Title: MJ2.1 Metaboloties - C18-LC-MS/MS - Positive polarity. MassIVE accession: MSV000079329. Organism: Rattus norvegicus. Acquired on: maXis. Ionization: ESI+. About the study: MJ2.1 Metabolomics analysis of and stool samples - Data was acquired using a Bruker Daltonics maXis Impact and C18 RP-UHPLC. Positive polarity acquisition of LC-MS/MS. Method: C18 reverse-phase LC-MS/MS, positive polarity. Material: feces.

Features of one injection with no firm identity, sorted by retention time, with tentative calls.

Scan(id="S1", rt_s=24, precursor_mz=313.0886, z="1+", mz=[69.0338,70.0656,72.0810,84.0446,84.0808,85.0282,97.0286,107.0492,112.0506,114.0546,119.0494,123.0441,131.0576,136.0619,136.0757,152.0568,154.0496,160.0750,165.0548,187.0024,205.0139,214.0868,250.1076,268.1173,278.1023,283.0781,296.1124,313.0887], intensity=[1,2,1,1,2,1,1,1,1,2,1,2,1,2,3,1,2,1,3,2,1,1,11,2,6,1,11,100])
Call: Precursor loses CH2O to 283.0781. Fragments with one fitting formula: 154.0496 C7H8NO3+, 136.0619 C5H6N5+, 123.0441 C7H7O2+, 114.0546 C5H8NO2+, 112.0506 C4H6N3O+, 107.0492 C7H7O+, 97.0286 C5H5O2+, 85.0282 C4H5O2+, 84.0808 C5H10N+, 84.0446 C4H6NO+, 72.0810 C4H10N+, 70.0656 C4H8N+, 69.0338 C4H5O+. Commonly read as 136.0619 (protonated adenine), 84.0808 (lysine or pipecolate immonium), 70.0656 (proline immonium), though other structures fit.

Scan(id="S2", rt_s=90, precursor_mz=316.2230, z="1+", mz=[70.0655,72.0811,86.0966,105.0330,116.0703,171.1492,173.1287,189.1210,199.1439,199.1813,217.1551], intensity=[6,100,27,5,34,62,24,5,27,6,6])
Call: Likely CC(C)C(N)C(=O)NC(C(=O)NC(C(=O)O)C(C)C)C(C)C or a close isomer (C15H29N3O4, [M+H]+). Class: Polypeptides. (p = 0.71).
Assigned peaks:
  70.0655 C4H8N+
  72.0811 C4H10N+
  86.0966 C5H12N+
  105.0330 C7H5O+
  116.0703 C5H10NO2+
  171.1492 C9H19N2O+
  173.1287 C8H17N2O2+
  199.1439 C10H19N2O2+
  199.1813 C11H23N2O+
  217.1551 C10H21N2O3+
Ranked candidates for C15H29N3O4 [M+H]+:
  CC(C)C(N)C(=O)NC(C(=O)NC(C(=O)O)C(C)C)C(C)C (0.71)
  none of these (0.29)

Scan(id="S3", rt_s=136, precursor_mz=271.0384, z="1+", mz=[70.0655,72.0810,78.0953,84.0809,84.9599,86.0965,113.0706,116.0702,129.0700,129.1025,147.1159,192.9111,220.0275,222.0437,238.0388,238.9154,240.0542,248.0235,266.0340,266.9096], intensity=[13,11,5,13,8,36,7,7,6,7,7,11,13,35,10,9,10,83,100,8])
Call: Reads as metal adduct ion. (p = 0.66)

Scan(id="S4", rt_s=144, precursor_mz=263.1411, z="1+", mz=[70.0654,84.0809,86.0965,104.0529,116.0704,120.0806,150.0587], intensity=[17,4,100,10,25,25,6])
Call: Ion C11H23N2O3S+, likely [M+H]+ of C11H22N2O3S; structure open. Class: Carboxylic acids and derivatives. (p = 0.93).
Assigned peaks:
  70.0654 C4H8N+
  84.0809 C5H10N+
  86.0965 C5H12N+
  104.0529 C4H10NS+
  116.0704 C5H10NO2+
  120.0806 C8H10N+
  150.0587 C5H12NO2S+
Ranked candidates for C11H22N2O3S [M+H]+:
  Leu-met, CSCCC(NC(=O)C(N)CC(C)C)C(=O)O (0.17)
  H-Ile-Met-OH, CCC(C)C(N)C(=O)NC(CCSC)C(=O)O (0.07)
  none of these (0.76)

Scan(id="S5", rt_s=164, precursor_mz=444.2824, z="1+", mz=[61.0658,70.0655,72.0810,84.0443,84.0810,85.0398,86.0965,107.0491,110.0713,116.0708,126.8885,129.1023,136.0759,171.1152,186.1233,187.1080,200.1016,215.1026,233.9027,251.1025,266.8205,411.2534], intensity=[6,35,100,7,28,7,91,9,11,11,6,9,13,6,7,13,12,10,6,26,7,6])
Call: Ion C20H38N5O6+, likely [M+H]+ of C20H37N5O6; structure open. (p = 0.73).
Assigned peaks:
  61.0658 C3H9O+
  70.0655 C4H8N+
  72.0810 C4H10N+
  84.0443 C4H6NO+
  84.0810 C5H10N+
  85.0398 C3H5N2O+
  86.0965 C5H12N+
  107.0491 C7H7O+
  110.0713 C5H8N3+
  116.0708 C5H10NO2+
  129.1023 C6H13N2O+
  136.0759 C8H10NO+
  186.1233 C8H16N3O2+
  187.1080 C8H15N2O3+
  215.1026 C9H15N2O4+

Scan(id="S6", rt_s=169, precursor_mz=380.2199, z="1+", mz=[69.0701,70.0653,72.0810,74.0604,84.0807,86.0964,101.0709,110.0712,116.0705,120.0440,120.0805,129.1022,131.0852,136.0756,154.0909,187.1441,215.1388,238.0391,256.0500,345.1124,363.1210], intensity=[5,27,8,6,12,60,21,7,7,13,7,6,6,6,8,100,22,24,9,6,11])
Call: Tentatively Thr-Ile-Phe, CCC(C)C(NC(=O)C(N)C(C)O)C(=O)NC(Cc1ccccc1)C(=O)O or a related isomer (C19H29N3O5, [M+H]+). Class: Polypeptides. (p = 0.52).
Assigned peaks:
  69.0701 C5H9+
  70.0653 C4H8N+
  72.0810 C4H10N+
  74.0604 C3H8NO+
  84.0807 C5H10N+
  86.0964 C5H12N+
  101.0709 C4H9N2O+
  110.0712 C5H8N3+
  116.0705 C5H10NO2+
  120.0440 C7H6NO+
  120.0805 C8H10N+
  129.1022 C6H13N2O+
  131.0852 C10H11+
  136.0756 C8H10NO+
  187.1441 C9H19N2O2+
  215.1388 C10H19N2O3+

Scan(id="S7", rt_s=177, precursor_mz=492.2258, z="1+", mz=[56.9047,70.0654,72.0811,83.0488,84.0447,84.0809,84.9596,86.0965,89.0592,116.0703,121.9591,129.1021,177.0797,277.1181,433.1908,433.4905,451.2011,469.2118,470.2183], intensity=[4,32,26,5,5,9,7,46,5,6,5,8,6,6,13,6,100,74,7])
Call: Fragments with one fitting formula: 129.1021 C6H13N2O+, 116.0703 C5H10NO2+, 89.0592 C4H9O2+, 86.0965 C5H12N+, 84.0809 C5H10N+, 84.0447 C4H6NO+, 72.0811 C4H10N+, 70.0654 C4H8N+. Commonly read as 86.0965 (leucine or isoleucine immonium), 70.0654 (proline immonium), though other structures fit.

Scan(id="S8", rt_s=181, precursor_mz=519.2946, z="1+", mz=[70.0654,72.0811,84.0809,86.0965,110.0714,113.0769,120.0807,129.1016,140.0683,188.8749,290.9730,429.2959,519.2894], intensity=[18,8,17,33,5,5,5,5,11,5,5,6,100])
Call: Fragments with one fitting formula: 120.0807 C8H10N+, 110.0714 C5H8N3+, 86.0965 C5H12N+, 84.0809 C5H10N+, 72.0811 C4H10N+, 70.0654 C4H8N+. Commonly read as 110.0714 (histidine immonium), 86.0965 (leucine or isoleucine immonium), 84.0809 (lysine or pipecolate immonium), though other structures fit.

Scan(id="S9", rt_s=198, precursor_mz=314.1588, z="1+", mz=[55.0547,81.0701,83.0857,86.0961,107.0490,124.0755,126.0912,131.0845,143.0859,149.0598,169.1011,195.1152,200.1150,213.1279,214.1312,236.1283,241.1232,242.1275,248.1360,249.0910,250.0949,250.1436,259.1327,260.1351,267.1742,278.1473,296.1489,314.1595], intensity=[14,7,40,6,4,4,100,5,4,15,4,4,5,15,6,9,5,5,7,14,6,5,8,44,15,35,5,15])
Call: The ion is C15H24NO6+. This scan alone may not settle the call. (p = 0.91).
Assigned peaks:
  55.0547 C4H7+
  81.0701 C6H9+
  83.0857 C6H11+
  86.0961 C5H12N+
  107.0490 C7H7O+
  124.0755 C7H10NO+
  126.0912 C7H12NO+
  143.0859 C11H11+
  149.0598 C9H9O2+
  169.1011 C13H13+
  236.1283 C13H18NO3+
  250.1436 C14H20NO3+
  296.1489 C15H22NO5+
  314.1595 C15H24NO6+ precursor

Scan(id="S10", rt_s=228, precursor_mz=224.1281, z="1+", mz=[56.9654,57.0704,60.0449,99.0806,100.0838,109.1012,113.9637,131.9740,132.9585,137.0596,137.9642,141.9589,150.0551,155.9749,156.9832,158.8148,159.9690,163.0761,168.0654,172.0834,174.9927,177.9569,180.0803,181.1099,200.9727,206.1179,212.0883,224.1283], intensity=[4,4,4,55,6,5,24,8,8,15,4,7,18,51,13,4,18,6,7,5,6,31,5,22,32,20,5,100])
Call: Best ion formula, uncertain: C12H18NO3+.

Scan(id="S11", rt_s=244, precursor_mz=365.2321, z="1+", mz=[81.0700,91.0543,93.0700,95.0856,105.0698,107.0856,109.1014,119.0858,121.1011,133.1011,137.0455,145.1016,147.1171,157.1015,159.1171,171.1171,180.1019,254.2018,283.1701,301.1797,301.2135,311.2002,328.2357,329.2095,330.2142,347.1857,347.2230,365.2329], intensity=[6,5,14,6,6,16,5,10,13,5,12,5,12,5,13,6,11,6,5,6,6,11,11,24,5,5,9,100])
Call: The ion is C21H33O5+. (p = 1.00).
Assigned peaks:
  81.0700 C6H9+
  91.0543 C7H7+
  93.0700 C7H9+
  95.0856 C7H11+
  105.0698 C8H9+
  107.0856 C8H11+
  109.1014 C8H13+
  119.0858 C9H11+
  121.1011 C9H13+
  133.1011 C10H13+
  137.0455 C4H9O5+
  145.1016 C11H13+
  147.1171 C11H15+
  157.1015 C12H13+
  159.1171 C12H15+
  171.1171 C13H15+
  283.1701 C19H23O2+
  301.1797 C19H25O3+
  311.2002 C21H27O2+
  347.2230 C21H31O4+
  365.2329 C21H33O5+ precursor
Ranked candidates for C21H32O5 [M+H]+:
  Tetrahydrocortisone, CC12CCC(O)CC1CCC1C2C(=O)CC2(C)C1CCC2(O)C(=O)CO (0.28)
  CC12CC(=O)C3C(CCC4CC(O)CCC43C)C1CCC2C(O)C(=O)O (0.19)
  Tetrahydroaldosterone, CC12CCC(O)CC1CCC1C2C2CC3(C(O)O2)C(C(=O)CO)CCC13 (0.14)
  CC12CC(=O)C3C(CCC4CCCC(O)C43C)C1CCC2C(=O)C(O)O (0.09)
  CC(=O)C1(O)C(O)CC2C3CCC4CC(O)CCC4(C)C3C(=O)CC21C (0.04)
  none of these (0.26)

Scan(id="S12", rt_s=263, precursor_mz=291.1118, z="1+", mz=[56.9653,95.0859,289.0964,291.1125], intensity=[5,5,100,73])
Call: Formula candidates: C10H19N4O4S+ (64% of fragment height).

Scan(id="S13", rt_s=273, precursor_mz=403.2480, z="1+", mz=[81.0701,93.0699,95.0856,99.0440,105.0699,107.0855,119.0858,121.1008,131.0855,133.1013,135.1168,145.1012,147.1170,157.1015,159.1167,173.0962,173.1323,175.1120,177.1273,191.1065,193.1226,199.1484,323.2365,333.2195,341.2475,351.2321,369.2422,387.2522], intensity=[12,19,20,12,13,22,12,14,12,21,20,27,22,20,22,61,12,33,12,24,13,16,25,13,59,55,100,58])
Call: The ion is C24H35O5+. Class: Steroids and steroid derivatives. (p = 0.91).
Assigned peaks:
  81.0701 C6H9+
  93.0699 C7H9+
  95.0856 C7H11+
  99.0440 C5H7O2+
  105.0699 C8H9+
  107.0855 C8H11+
  119.0858 C9H11+
  121.1008 C9H13+
  131.0855 C10H11+
  133.1013 C10H13+
  135.1168 C10H15+
  145.1012 C11H13+
  147.1170 C11H15+
  157.1015 C12H13+
  159.1167 C12H15+
  173.0962 C12H13O+
  173.1323 C13H17+
  175.1120 C12H15O+
  177.1273 C12H17O+
  191.1065 C12H15O2+
  193.1226 C12H17O2+
  199.1484 C15H19+
  323.2365 C23H31O+
  341.2475 C23H33O2+

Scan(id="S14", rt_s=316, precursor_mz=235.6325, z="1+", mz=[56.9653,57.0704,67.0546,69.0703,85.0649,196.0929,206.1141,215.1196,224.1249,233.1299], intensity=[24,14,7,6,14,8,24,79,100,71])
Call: Not annotated.

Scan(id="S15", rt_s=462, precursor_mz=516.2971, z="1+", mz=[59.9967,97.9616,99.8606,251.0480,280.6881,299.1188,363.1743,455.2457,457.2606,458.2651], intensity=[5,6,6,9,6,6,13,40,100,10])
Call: Unknown.

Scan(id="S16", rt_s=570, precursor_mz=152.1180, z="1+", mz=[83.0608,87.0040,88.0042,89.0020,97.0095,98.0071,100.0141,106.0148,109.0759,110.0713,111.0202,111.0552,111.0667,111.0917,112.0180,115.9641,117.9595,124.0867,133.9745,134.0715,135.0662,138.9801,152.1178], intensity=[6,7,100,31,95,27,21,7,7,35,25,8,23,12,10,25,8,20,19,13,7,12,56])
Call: Best ion formula, uncertain: C8H14N3+. The call may need more than this one scan. Some main peaks are unassigned, so the spectrum may be mixed.
